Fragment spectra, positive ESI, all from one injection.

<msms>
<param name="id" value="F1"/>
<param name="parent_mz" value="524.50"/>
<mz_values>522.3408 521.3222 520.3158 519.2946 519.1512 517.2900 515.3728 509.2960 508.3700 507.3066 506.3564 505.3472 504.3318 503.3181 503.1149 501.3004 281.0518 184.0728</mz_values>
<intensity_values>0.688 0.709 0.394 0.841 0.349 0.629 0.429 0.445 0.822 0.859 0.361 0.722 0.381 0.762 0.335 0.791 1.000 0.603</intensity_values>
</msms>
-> Reads as siloxane background ion. A better scan would help confirm this. Confidence 0.93. RT = 18.9 min

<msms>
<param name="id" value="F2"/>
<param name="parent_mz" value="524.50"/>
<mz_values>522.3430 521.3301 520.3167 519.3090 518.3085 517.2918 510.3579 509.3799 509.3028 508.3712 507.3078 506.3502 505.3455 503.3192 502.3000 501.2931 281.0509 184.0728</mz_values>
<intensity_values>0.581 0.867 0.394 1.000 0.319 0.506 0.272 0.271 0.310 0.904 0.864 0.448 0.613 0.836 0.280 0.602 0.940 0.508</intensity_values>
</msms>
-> Reads as siloxane background ion. A better scan would help confirm this. Confidence 0.93. RT = 18.9 min

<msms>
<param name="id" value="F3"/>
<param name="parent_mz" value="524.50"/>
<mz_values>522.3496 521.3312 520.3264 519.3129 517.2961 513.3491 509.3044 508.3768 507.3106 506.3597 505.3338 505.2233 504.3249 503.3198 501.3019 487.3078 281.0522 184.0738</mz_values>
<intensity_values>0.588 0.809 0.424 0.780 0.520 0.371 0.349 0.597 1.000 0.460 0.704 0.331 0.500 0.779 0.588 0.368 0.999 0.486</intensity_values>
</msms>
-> Reads as siloxane background ion. A better scan would help confirm this. Confidence 0.93. RT = 18.9 min

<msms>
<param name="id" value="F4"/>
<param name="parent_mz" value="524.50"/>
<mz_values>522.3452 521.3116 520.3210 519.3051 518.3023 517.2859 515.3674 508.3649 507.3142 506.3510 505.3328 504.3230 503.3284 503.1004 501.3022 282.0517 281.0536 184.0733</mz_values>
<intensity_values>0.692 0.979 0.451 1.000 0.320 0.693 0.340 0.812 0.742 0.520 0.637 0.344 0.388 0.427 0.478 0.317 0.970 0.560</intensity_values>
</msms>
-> Reads as siloxane background ion. A better scan would help confirm this. Confidence 0.93. RT = 18.9 min

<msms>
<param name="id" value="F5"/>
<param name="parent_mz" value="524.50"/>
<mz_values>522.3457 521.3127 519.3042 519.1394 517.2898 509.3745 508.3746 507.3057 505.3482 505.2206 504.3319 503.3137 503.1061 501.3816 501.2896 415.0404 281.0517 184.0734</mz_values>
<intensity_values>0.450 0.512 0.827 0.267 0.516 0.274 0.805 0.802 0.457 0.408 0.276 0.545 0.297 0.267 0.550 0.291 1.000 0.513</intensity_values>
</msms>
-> Reads as siloxane background ion. A better scan would help confirm this. Confidence 0.93. RT = 18.9 min

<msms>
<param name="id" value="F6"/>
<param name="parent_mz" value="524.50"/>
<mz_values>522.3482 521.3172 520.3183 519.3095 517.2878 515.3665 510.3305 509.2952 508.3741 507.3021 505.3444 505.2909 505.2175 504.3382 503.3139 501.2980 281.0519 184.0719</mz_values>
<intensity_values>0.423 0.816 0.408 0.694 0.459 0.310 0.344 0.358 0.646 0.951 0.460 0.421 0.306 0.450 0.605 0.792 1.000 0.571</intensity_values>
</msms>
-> Reads as siloxane background ion. A better scan would help confirm this. Confidence 0.93. RT = 19.0 min

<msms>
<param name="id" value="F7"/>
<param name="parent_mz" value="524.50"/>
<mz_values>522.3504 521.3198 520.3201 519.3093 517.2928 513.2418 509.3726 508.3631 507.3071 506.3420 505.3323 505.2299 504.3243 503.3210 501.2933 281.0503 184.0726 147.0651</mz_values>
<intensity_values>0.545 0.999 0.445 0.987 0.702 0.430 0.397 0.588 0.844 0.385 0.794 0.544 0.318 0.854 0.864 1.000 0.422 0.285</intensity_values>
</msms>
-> Reads as siloxane background ion. A better scan would help confirm this. Confidence 0.93. RT = 19.0 min

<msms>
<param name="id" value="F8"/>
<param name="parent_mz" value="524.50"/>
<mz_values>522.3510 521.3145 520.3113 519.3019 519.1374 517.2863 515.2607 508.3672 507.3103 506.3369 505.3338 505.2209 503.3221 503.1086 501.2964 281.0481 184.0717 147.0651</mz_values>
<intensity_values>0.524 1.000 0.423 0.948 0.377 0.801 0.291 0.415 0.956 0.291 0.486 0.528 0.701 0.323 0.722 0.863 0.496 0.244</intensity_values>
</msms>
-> Reads as siloxane background ion. A better scan would help confirm this. Confidence 0.93. RT = 19.0 min

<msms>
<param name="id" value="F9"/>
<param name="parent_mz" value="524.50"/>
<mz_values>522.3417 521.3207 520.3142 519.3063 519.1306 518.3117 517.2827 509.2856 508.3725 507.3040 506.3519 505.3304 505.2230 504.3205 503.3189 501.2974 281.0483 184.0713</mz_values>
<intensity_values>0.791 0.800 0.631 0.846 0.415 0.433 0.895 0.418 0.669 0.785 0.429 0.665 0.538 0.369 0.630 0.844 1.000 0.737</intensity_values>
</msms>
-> Reads as siloxane background ion. A better scan would help confirm this. Confidence 0.93. RT = 19.0 min

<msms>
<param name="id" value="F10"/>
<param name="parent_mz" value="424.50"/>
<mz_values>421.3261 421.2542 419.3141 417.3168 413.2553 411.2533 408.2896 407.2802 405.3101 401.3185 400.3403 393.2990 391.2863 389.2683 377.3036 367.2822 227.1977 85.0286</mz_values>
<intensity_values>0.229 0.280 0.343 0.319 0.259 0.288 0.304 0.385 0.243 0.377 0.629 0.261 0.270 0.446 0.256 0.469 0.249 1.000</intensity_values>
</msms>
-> Reads as siloxane background ion. A better scan would help confirm this. Confidence 0.93. RT = 19.0 min

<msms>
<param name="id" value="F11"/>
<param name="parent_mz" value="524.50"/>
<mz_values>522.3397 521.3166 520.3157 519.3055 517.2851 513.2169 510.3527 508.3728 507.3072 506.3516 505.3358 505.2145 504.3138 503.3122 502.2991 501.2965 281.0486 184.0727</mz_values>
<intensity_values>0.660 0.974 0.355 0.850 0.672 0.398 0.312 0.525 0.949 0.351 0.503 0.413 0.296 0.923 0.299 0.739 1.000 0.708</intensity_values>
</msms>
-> Reads as siloxane background ion. A better scan would help confirm this. Confidence 0.93. RT = 19.0 min

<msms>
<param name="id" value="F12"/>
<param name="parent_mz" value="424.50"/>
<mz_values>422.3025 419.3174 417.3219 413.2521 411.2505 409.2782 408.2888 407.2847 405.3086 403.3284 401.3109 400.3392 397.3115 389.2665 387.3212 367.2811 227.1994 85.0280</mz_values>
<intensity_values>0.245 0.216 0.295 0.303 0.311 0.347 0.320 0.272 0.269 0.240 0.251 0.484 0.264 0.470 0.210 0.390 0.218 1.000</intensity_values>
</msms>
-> Reads as siloxane background ion. A better scan would help confirm this. Confidence 0.93. RT = 19.0 min

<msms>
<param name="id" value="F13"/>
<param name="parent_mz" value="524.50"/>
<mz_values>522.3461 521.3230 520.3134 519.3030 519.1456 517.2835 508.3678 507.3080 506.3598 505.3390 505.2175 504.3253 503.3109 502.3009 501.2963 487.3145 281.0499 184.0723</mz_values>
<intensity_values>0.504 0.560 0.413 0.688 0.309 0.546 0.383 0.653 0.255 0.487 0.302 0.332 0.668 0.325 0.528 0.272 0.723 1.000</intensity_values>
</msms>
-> Reads as siloxane background ion. A better scan would help confirm this. Confidence 0.93. RT = 19.0 min

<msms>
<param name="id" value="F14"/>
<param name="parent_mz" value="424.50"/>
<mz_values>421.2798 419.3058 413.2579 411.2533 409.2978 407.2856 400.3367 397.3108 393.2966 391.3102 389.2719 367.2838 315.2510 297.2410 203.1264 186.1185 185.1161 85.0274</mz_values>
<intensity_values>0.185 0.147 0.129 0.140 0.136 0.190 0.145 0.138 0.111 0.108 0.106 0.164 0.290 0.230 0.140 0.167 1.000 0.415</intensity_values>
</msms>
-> Reads as siloxane background ion. A better scan would help confirm this. Confidence 0.93. RT = 19.0 min

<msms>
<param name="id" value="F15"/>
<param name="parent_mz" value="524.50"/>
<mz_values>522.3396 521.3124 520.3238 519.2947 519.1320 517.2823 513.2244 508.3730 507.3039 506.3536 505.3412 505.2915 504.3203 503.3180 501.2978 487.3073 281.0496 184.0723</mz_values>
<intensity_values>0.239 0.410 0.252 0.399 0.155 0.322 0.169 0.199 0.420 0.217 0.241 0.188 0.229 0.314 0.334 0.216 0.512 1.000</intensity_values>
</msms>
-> Reads as siloxane background ion. A better scan would help confirm this. Confidence 0.93. RT = 19.0 min

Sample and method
Organism: Homo sapiens
Mass spectrometer: TripleTOF 5600+
Run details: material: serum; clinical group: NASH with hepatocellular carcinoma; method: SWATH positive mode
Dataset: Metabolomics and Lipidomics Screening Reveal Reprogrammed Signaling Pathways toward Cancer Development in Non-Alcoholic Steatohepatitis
Keywords: NASH, HCC, Cancer, Metabolomics
